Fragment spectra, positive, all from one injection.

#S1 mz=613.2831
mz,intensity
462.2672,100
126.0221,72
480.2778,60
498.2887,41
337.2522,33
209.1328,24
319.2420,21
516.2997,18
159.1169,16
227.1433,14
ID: Ion formula C26H49N2O10S2+; adduct and structure open. Class: Steroids and steroid derivatives. RT = 416 s.
Peaks: 516.2997 = C26H46NO7S+; 227.1433 = C16H19O+; 159.1169 = C12H15+; 126.0221 = C2H8NO3S+

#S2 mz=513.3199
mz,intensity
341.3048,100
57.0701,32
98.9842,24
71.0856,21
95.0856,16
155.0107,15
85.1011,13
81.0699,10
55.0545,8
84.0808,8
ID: Tentatively the lipid LPG 18:0 (C24H49O9P, [M+H]+). RT = 431 s.
Peaks: 341.3048 = C21H41O3+; 155.0107 = C3H8O5P+; 98.9842 = H4O4P+; 95.0856 = C7H11+; 85.1011 = C6H13+; 81.0699 = C6H9+; 71.0856 = C5H11+; 57.0701 = C4H9+; 55.0545 = C4H7+

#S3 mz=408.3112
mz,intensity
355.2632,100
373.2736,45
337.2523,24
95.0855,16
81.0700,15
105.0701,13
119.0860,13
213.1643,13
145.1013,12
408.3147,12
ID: Tentatively 7alpha-hydroxy-3-oxo-5beta-cholan-24-oate, CC(CCC(=O)O)C1CCC2C3C(O)CC4CC(=O)CCC4(C)C3CCC12C or a related isomer (C24H38O4, [M+NH4]+). Class: Steroids and steroid derivatives. RT = 418 s.
Peaks: 408.3147 = C24H42NO4+ (precursor); 373.2736 = C24H37O3+; 355.2632 = C24H35O2+; 337.2523 = C24H33O+; 213.1643 = C16H21+; 145.1013 = C11H13+; 119.0860 = C9H11+; 105.0701 = C8H9+; 95.0855 = C7H11+; 81.0700 = C6H9+
Possible structures for C24H38O4 [M+NH4]+ (probability): Apocholic acid, CC(CCC(=O)O)C1CCC2=C3CCC4CC(O)CCC4(C)C3CC(O)C21C (0.30); 7alpha-hydroxy-3-oxo-5beta-cholan-24-oate, CC(CCC(=O)O)C1CCC2C3C(O)CC4CC(=O)CCC4(C)C3CCC12C (0.12); other (0.58)

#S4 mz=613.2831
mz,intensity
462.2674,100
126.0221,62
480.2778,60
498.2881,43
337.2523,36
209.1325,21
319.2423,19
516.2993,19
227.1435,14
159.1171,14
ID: Ion formula C26H49N2O10S2+; adduct and structure open. Class: Steroids and steroid derivatives. RT = 438 s.
Peaks: 516.2993 = C26H46NO7S+; 227.1435 = C16H19O+; 159.1171 = C12H15+; 126.0221 = C2H8NO3S+

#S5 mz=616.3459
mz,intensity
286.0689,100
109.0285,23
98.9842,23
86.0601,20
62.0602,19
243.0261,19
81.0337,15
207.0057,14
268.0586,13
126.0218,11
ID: Ion C27H55NO12P+, likely [M+H]+ of C27H54NO12P; structure open. RT = 440 s.
Peaks: 286.0689 = C8H17NO8P+; 268.0586 = C8H15NO7P+; 243.0261 = C6H12O8P+; 207.0057 = C6H8O6P+; 109.0285 = C6H5O2+; 98.9842 = H4O4P+; 86.0601 = C4H8NO+; 81.0337 = C5H5O+; 62.0602 = C2H8NO+
Possible structures for C27H54NO12P [M+H]+ (probability): CCCCCCCCCCCCCCCC(=O)OCC(O)COC1OC(COP(=O)(O)OCCN)C(O)C(O)C1O (in silico) (0.17); other (0.83)

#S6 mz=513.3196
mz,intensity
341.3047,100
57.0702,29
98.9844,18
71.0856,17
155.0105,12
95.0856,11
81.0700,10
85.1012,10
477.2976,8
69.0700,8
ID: Likely the lipid LPG 18:0 (C24H49O9P, [M+H]+). RT = 415 s.
Peaks: 477.2976 = C24H46O7P+; 341.3047 = C21H41O3+; 155.0105 = C3H8O5P+; 98.9844 = H4O4P+; 95.0856 = C7H11+; 85.1012 = C6H13+; 81.0700 = C6H9+; 71.0856 = C5H11+; 69.0700 = C5H9+; 57.0702 = C4H9+

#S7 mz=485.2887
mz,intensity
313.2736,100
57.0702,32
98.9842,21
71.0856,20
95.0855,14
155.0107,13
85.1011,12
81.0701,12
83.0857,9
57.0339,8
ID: Tentatively the lipid LPG 16:0 (C22H45O9P, [M+H]+). RT = 436 s.
Peaks: 313.2736 = C19H37O3+; 155.0107 = C3H8O5P+; 98.9842 = H4O4P+; 95.0855 = C7H11+; 85.1011 = C6H13+; 83.0857 = C6H11+; 81.0701 = C6H9+; 71.0856 = C5H11+; 57.0702 = C4H9+; 57.0339 = C3H5O+

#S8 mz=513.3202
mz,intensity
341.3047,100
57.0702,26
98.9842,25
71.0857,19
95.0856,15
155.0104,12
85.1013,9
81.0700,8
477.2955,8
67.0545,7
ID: Tentatively the lipid LPG 18:0 (C24H49O9P, [M+H]+). RT = 419 s.
Peaks: 341.3047 = C21H41O3+; 155.0104 = C3H8O5P+; 98.9842 = H4O4P+; 95.0856 = C7H11+; 85.1013 = C6H13+; 81.0700 = C6H9+; 71.0857 = C5H11+; 67.0545 = C5H7+; 57.0702 = C4H9+

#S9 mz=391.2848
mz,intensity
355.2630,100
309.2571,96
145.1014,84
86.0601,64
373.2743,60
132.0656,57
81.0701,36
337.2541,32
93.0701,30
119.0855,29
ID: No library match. No confident formula. Losses from the precursor: H2O to 373.2743, 2 H2O to 355.2630. Low-mass fragments fit 145.1014 C11H13+, 132.0656 C5H10NO3+, 119.0855 C9H11+, 93.0701 C7H9+, 86.0601 C4H8NO+, 81.0701 C6H9+. RT = 413 s

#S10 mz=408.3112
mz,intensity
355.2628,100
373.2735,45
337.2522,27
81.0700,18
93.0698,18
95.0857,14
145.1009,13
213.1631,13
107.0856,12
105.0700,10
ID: Tentatively 7alpha-hydroxy-3-oxo-5beta-cholan-24-oate, CC(CCC(=O)O)C1CCC2C3C(O)CC4CC(=O)CCC4(C)C3CCC12C or a related isomer (C24H38O4, [M+NH4]+). Class: Steroids and steroid derivatives. RT = 414 s.
Peaks: 373.2735 = C24H37O3+; 355.2628 = C24H35O2+; 337.2522 = C24H33O+; 213.1631 = C16H21+; 145.1009 = C11H13+; 107.0856 = C8H11+; 105.0700 = C8H9+; 95.0857 = C7H11+; 93.0698 = C7H9+; 81.0700 = C6H9+
Possible structures for C24H38O4 [M+NH4]+ (probability): Apocholic acid, CC(CCC(=O)O)C1CCC2=C3CCC4CC(O)CCC4(C)C3CC(O)C21C (0.30); 7alpha-hydroxy-3-oxo-5beta-cholan-24-oate, CC(CCC(=O)O)C1CCC2C3C(O)CC4CC(=O)CCC4(C)C3CCC12C (0.12); other (0.58)

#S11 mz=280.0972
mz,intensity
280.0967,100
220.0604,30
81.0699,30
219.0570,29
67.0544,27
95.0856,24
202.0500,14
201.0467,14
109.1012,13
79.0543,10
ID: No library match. No confident formula. Losses from the precursor: C6H6 to 202.0500. Low-mass fragments fit 95.0856 C7H11+, 81.0699 C6H9+, 79.0543 C6H7+, 67.0544 C5H7+. RT = 436 s

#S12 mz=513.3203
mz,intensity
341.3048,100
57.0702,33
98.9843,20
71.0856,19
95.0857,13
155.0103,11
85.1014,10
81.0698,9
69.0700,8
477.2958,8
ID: Likely the lipid LPG 18:0 (C24H49O9P, [M+H]+). RT = 439 s.
Peaks: 477.2958 = C24H46O7P+; 341.3048 = C21H41O3+; 155.0103 = C3H8O5P+; 98.9843 = H4O4P+; 95.0857 = C7H11+; 85.1014 = C6H13+; 81.0698 = C6H9+; 71.0856 = C5H11+; 69.0700 = C5H9+; 57.0702 = C4H9+

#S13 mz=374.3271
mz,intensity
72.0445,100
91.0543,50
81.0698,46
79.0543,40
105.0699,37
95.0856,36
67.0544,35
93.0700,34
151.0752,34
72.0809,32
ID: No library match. Ranked ion formulas (unconfirmed): C21H44NO4+, score 0.87. Under C21H44NO4+: fragments: 151.0752 C9H11O2+, 105.0699 C8H9+, 95.0856 C7H11+, 93.0700 C7H9+, 91.0543 C7H7+, 81.0698 C6H9+, 79.0543 C6H7+, 67.0544 C5H7+. RT = 442 s

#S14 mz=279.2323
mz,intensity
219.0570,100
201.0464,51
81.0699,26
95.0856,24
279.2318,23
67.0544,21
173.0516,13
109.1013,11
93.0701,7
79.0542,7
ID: Ion formula C18H31O2+; adduct and structure open. RT = 437 s

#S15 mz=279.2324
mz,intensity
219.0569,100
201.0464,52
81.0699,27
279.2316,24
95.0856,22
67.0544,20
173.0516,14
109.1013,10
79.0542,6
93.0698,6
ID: Ion formula C18H31O2+; adduct and structure open. May be an in-source fragment. RT = 441 s

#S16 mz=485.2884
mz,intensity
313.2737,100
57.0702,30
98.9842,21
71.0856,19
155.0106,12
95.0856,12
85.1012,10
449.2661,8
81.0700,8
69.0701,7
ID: Tentatively the lipid LPG 16:0 (C22H45O9P, [M+H]+). RT = 428 s.
Peaks: 449.2661 = C22H42O7P+; 313.2737 = C19H37O3+; 155.0106 = C3H8O5P+; 98.9842 = H4O4P+; 95.0856 = C7H11+; 85.1012 = C6H13+; 81.0700 = C6H9+; 71.0856 = C5H11+; 69.0701 = C5H9+; 57.0702 = C4H9+

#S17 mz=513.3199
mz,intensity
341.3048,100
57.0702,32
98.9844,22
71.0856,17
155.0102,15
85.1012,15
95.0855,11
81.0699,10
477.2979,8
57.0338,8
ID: Likely the lipid LPG 18:0 (C24H49O9P, [M+H]+). RT = 426 s.
Peaks: 477.2979 = C24H46O7P+; 341.3048 = C21H41O3+; 155.0102 = C3H8O5P+; 98.9844 = H4O4P+; 95.0855 = C7H11+; 85.1012 = C6H13+; 81.0699 = C6H9+; 71.0856 = C5H11+; 57.0702 = C4H9+; 57.0338 = C3H5O+

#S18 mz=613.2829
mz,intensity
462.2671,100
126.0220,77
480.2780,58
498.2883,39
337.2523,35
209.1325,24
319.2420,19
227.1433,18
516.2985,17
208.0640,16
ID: Ion formula C26H49N2O10S2+; adduct and structure open. Class: Steroids and steroid derivatives. RT = 427 s.
Peaks: 516.2985 = C26H46NO7S+; 227.1433 = C16H19O+; 208.0640 = C7H14NO4S+; 126.0220 = C2H8NO3S+

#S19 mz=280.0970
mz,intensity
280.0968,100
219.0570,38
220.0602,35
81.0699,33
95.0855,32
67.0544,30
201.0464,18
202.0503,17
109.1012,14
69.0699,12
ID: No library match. No confident formula. Losses from the precursor: C6H6 to 202.0503. Low-mass fragments fit 95.0855 C7H11+, 81.0699 C6H9+, 69.0699 C5H9+, 67.0544 C5H7+. RT = 432 s

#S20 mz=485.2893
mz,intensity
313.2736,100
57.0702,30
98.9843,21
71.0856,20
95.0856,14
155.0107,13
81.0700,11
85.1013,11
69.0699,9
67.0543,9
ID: Tentatively the lipid LPG 16:0 (C22H45O9P, [M+H]+). RT = 420 s.
Peaks: 313.2736 = C19H37O3+; 155.0107 = C3H8O5P+; 98.9843 = H4O4P+; 95.0856 = C7H11+; 85.1013 = C6H13+; 81.0700 = C6H9+; 71.0856 = C5H11+; 69.0699 = C5H9+; 67.0543 = C5H7+; 57.0702 = C4H9+

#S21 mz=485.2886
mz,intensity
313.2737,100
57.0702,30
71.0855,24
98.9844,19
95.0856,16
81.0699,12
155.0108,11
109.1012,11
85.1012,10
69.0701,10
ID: Tentatively the lipid LPG 16:0 (C22H45O9P, [M+H]+). RT = 440 s.
Peaks: 313.2737 = C19H37O3+; 155.0108 = C3H8O5P+; 109.1012 = C8H13+; 98.9844 = H4O4P+; 95.0856 = C7H11+; 85.1012 = C6H13+; 81.0699 = C6H9+; 71.0855 = C5H11+; 69.0701 = C5H9+; 57.0702 = C4H9+

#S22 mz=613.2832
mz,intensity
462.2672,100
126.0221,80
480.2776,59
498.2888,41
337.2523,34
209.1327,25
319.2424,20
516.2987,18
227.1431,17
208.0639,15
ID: Ion formula C26H49N2O10S2+; adduct and structure open. Class: Steroids and steroid derivatives. RT = 441 s.
Peaks: 516.2987 = C26H46NO7S+; 227.1431 = C16H19O+; 208.0639 = C7H14NO4S+; 126.0221 = C2H8NO3S+

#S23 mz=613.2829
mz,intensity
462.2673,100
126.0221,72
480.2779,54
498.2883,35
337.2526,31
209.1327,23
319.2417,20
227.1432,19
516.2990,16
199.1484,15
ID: Ion formula C26H49N2O10S2+; adduct and structure open. RT = 423 s.
Peaks: 516.2990 = C26H46NO7S+; 227.1432 = C16H19O+; 199.1484 = C15H19+; 126.0221 = C2H8NO3S+

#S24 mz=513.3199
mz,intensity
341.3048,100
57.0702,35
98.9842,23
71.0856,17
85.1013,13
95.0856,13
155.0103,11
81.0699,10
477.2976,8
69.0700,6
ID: Likely the lipid LPG 18:0 (C24H49O9P, [M+H]+). RT = 434 s.
Peaks: 477.2976 = C24H46O7P+; 341.3048 = C21H41O3+; 155.0103 = C3H8O5P+; 98.9842 = H4O4P+; 95.0856 = C7H11+; 85.1013 = C6H13+; 81.0699 = C6H9+; 71.0856 = C5H11+; 69.0700 = C5H9+; 57.0702 = C4H9+

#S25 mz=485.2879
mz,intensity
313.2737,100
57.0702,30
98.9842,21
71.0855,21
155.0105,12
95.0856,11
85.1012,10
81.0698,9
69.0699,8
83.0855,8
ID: Tentatively the lipid LPG 16:0 (C22H45O9P, [M+H]+). RT = 432 s.
Peaks: 313.2737 = C19H37O3+; 155.0105 = C3H8O5P+; 98.9842 = H4O4P+; 95.0856 = C7H11+; 85.1012 = C6H13+; 83.0855 = C6H11+; 81.0698 = C6H9+; 71.0855 = C5H11+; 69.0699 = C5H9+; 57.0702 = C4H9+

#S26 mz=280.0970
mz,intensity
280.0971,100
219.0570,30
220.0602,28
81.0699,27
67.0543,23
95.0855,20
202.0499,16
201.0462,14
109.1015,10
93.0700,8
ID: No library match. No confident formula. Losses from the precursor: C6H6 to 202.0499. Low-mass fragments fit 95.0855 C7H11+, 93.0700 C7H9+, 81.0699 C6H9+, 67.0543 C5H7+. RT = 440 s

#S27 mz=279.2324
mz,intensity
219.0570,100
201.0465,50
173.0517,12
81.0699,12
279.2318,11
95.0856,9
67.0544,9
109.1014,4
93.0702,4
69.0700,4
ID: Ion formula C18H31O2+; adduct and structure open. RT = 421 s

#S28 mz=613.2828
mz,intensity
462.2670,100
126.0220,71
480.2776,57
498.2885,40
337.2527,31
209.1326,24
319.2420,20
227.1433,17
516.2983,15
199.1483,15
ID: Tentatively 3-Sulfocholyltaurine, CC(CCC(=O)NCCS(=O)(=O)O)C1CCC2C3C(O)CC4CC(OS(=O)(=O)O)CCC4(C)C3CC(O)C12C or a related isomer (C26H45NO10S2, [M+NH4]+). Class: Steroids and steroid derivatives. RT = 434 s.
Peaks: 516.2983 = C26H46NO7S+; 227.1433 = C16H19O+; 199.1483 = C15H19+; 126.0220 = C2H8NO3S+
Possible structures for C26H45NO10S2 [M+NH4]+ (probability): 3-Sulfocholyltaurine, CC(CCC(=O)NCCS(=O)(=O)O)C1CCC2C3C(O)CC4CC(OS(=O)(=O)O)CCC4(C)C3CC(O)C12C (0.26); CC(CCC(=O)NCCS(=O)(=O)O)C1CCC2C3C(OS(=O)(=O)O)CC4CC(O)CCC4(C)C3CC(O)C12C (0.16); other (0.58)

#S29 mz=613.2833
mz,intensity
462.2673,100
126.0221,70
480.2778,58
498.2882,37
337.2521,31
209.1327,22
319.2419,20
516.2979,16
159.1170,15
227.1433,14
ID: Ion formula C26H49N2O10S2+; adduct and structure open. Class: Steroids and steroid derivatives. RT = 419 s.
Peaks: 516.2979 = C26H46NO7S+; 227.1433 = C16H19O+; 159.1170 = C12H15+; 126.0221 = C2H8NO3S+

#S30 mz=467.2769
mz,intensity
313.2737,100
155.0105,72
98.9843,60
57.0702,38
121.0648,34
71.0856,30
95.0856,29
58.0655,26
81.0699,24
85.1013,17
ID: Best ion formula, uncertain: C22H44O8P+. RT = 428 s.
Peaks: 313.2737 = C19H37O3+; 155.0105 = C3H8O5P+; 121.0648 = C8H9O+; 98.9843 = H4O4P+; 95.0856 = C7H11+; 85.1013 = C6H13+; 81.0699 = C6H9+; 71.0856 = C5H11+; 57.0702 = C4H9+

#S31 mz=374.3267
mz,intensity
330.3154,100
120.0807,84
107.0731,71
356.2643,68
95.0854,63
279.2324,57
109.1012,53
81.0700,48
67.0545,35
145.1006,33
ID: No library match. No confident formula. Low-mass fragments fit 145.1006 C11H13+, 120.0807 C8H10N+, 109.1012 C8H13+, 95.0854 C7H11+, 81.0700 C6H9+, 67.0545 C5H7+. Possible markers: 120.0807 (phenylalanine immonium). RT = 422 s

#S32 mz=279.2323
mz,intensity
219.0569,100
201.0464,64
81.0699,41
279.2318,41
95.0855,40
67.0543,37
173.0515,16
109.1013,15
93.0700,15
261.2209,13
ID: Ion formula C18H31O2+; adduct and structure open. RT = 428 s.
Peaks: 279.2318 = C18H31O2+ (precursor); 261.2209 = C18H29O+; 109.1013 = C8H13+; 95.0855 = C7H11+; 93.0700 = C7H9+; 81.0699 = C6H9+; 67.0543 = C5H7+

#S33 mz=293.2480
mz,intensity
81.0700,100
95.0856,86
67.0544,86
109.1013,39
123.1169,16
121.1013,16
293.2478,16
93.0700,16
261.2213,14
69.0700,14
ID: Tentatively the lipid FA 18:3 methyl ester (C19H32O2, [M+H]+). RT = 423 s.
Peaks: 293.2478 = C19H33O2+ (precursor); 261.2213 = C18H29O+; 123.1169 = C9H15+; 121.1013 = C9H13+; 109.1013 = C8H13+; 95.0856 = C7H11+; 93.0700 = C7H9+; 81.0700 = C6H9+; 69.0700 = C5H9+; 67.0544 = C5H7+

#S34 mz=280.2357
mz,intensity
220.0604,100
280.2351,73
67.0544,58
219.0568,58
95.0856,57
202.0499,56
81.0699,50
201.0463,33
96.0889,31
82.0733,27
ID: Ion formula C18H31O2+; adduct and structure open. What was isolated is the M+1 isotope of that ion. RT = 427 s

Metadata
Organism or sample type: Mus musculus
Instrument: Q Exactive
Strain: C57BL/6J
Method: Q Exactive
Material: feces
Data set: Hyperglycemic Gut Antibiotic Resilience
Repository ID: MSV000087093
